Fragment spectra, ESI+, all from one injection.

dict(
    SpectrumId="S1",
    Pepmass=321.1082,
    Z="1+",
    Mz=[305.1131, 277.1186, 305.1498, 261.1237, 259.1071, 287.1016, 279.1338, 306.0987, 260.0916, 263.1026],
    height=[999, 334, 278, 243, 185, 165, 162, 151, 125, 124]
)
Best ion formula, uncertain: C15H17N2O6+. This ion alone may not settle the call. tR 1.5 min.

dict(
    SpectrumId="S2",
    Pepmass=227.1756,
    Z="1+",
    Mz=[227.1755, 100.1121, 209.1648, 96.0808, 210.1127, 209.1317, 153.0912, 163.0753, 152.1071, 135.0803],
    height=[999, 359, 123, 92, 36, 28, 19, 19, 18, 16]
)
Best ion formula, uncertain: C12H23N2O2+. Estimated probability 0.81. tR 3.2 min.
Annotated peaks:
- 96.0808 = C6H10N+
- 100.1121 = C6H14N+
- 135.0803 = C9H11O+
- 152.1071 = C9H14NO+
- 153.0912 = C9H13O2+
- 209.1648 = C12H21N2O+
- 227.1755 = C12H23N2O2+ precursor

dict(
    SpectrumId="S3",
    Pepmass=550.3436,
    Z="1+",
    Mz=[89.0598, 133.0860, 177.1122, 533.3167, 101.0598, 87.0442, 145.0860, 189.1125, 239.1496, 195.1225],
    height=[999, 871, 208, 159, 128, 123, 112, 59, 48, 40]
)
Tentatively OCCOCCOCCOCC(COCCOCCO)(COCCOCCO)COCCOCCO or a related isomer (C23H48O13, [M+NH4]+). Estimated probability 0.52. tR 4.1 min.
Annotated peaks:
- 87.0442 = C4H7O2+
- 89.0598 = C4H9O2+
- 101.0598 = C5H9O2+
- 133.0860 = C6H13O3+
- 145.0860 = C7H13O3+
- 177.1122 = C8H17O4+
- 189.1125 = C9H17O4+
- 195.1225 = C8H19O5+
- 239.1496 = C10H23O6+
- 533.3167 = C23H49O13+

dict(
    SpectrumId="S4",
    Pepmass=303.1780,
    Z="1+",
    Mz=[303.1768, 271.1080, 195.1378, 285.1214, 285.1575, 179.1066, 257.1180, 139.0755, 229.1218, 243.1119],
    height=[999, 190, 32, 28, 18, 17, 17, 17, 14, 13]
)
The ion is C13H28NaO6+. This ion alone may not settle the call. tR 4.3 min.

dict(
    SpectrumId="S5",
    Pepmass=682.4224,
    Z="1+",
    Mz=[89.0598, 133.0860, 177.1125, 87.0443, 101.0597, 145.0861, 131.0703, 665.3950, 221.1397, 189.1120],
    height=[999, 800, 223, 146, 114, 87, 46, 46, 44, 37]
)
C29H64NO16+; most likely C29H60O16 as [M+NH4]+. No structure assigned. Estimated probability 0.79. tR 4.5 min.
Annotated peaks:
- 87.0443 = C4H7O2+
- 89.0598 = C4H9O2+
- 101.0597 = C5H9O2+
- 131.0703 = C6H11O3+
- 133.0860 = C6H13O3+
- 145.0861 = C7H13O3+
- 177.1125 = C8H17O4+
- 665.3950 = C29H61O16+
Possible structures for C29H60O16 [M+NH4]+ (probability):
- OCCOCCOCCOCCOCCOCCOCCOCC(O)COCCOCCOCCOCCOCCOCCO (in silico): 0.09
- COC(O)COCCOCCOCCOCCOCCOCCOCCOCCOCCOCCOCCOCCOCCO: 0.05
- OCCOCCOCCOCCOCCOCCOCC(O)CC(O)COCCOCCOCCOCCOCCOCCO (in silico): 0.03
- something else: 0.83

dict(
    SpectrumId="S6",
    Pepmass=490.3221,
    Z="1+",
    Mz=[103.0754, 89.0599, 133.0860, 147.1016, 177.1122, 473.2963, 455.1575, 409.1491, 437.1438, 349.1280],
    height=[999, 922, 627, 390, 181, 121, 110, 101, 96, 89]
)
[M+NH4]+ of C21H44O11, probably COCCOCCOCCOCCOCCOCCOCCOCCOCCOCCO. Estimated probability 0.71. tR 4.7 min.
Annotated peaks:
- 89.0599 = C4H9O2+
- 103.0754 = C5H11O2+
- 133.0860 = C6H13O3+
- 147.1016 = C7H15O3+
- 177.1122 = C8H17O4+
- 473.2963 = C21H45O11+
Possible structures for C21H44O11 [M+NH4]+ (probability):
- COCCOCCOCCOCCOCCOCCOCCOCCOCCOCCO: 0.71
- something else: 0.29

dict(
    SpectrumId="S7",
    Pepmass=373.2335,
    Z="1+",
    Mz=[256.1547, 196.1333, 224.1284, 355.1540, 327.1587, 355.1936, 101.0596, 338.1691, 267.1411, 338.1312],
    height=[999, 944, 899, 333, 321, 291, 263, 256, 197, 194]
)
Best ion formula, uncertain: C18H33N2O6+. Estimated probability 0.78. tR 6.4 min.
Annotated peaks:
- 101.0596 = C5H9O2+
- 196.1333 = C11H18NO2+
- 224.1284 = C12H18NO3+
- 256.1547 = C13H22NO4+

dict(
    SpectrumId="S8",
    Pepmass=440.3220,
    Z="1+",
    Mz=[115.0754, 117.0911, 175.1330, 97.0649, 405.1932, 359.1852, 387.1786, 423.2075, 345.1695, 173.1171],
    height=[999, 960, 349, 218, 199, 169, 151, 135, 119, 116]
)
C21H46NO8+; most likely C21H42O8 as [M+NH4]+. No structure assigned. A better scan would help confirm this. Estimated probability 0.90. tR 7.3 min.
Annotated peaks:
- 97.0649 = C6H9O+
- 115.0754 = C6H11O2+
- 117.0911 = C6H13O2+
- 173.1171 = C9H17O3+
- 175.1330 = C9H19O3+

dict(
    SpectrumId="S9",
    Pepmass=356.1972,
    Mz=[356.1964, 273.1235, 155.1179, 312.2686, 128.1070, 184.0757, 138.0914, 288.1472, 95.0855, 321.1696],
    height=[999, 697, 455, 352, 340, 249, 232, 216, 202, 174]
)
By mass alone: 155.1179 C8H15N2O+, 138.0914 C8H12NO+, 128.1070 C7H14NO+, 95.0855 C7H11+. Formula: undetermined. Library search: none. tR 7.7 min.

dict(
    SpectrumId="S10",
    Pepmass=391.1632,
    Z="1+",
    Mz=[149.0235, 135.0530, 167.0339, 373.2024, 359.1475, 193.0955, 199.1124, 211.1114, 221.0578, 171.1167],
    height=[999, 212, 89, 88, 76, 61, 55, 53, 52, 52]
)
By mass alone: 171.1167 C13H15+. Formula: undetermined. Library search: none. tR 8.6 min.

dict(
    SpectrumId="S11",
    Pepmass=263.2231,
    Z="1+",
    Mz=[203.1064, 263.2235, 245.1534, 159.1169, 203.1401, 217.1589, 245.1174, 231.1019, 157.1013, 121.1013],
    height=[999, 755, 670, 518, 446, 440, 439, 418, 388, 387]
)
Formula: undetermined. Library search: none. tR 8.9 min.

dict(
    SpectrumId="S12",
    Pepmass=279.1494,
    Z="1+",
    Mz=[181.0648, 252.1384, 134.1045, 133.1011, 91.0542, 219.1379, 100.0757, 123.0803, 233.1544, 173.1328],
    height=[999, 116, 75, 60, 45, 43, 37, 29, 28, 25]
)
Best ion formula, uncertain: C18H19N2O+. Estimated probability 0.70. tR 9.0 min.
Annotated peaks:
- 91.0542 = C7H7+
- 133.1011 = C10H13+
- 181.0648 = C13H9O+
- 252.1384 = C17H18NO+

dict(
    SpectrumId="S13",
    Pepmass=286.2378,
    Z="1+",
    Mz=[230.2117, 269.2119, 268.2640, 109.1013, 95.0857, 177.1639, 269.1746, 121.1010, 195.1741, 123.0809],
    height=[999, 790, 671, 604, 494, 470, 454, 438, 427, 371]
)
C16H32NO3+; most likely C16H31NO3 as [M+H]+. No structure assigned. Estimated probability 0.71. tR 9.3 min.
Annotated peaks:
- 95.0857 = C7H11+
- 109.1013 = C8H13+
- 121.1010 = C9H13+
- 177.1639 = C13H21+
- 195.1741 = C13H23O+
- 230.2117 = C13H28NO2+
- 269.2119 = C16H29O3+

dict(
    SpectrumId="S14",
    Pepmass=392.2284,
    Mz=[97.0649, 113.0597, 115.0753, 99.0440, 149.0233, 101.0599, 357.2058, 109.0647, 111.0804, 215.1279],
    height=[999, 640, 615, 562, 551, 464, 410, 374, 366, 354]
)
C18H34NO8+; most likely C18H30O8 as [M+NH4]+. No structure assigned. A better scan would help confirm this. Estimated probability 0.92. tR 9.5 min.
Annotated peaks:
- 97.0649 = C6H9O+
- 99.0440 = C5H7O2+
- 101.0599 = C5H9O2+
- 109.0647 = C7H9O+
- 111.0804 = C7H11O+
- 113.0597 = C6H9O2+
- 115.0753 = C6H11O2+
- 149.0233 = C8H5O3+
- 215.1279 = C11H19O4+

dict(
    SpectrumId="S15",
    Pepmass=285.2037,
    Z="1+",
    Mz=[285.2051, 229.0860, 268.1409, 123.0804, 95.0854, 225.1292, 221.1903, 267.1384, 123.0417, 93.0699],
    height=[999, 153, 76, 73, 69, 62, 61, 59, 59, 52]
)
Best ion formula, uncertain: C14H30NaO4+. This ion alone may not settle the call. tR 9.6 min.

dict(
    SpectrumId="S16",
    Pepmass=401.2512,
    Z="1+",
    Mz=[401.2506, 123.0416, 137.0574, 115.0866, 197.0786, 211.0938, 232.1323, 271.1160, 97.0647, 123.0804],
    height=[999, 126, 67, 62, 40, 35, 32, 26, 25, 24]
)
By mass alone: 115.0866 C5H11N2O+, 97.0647 C6H9O+. Formula: undetermined. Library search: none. tR 9.7 min.

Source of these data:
Source given for the study: environmental samples
MS platform: Q Exactive
This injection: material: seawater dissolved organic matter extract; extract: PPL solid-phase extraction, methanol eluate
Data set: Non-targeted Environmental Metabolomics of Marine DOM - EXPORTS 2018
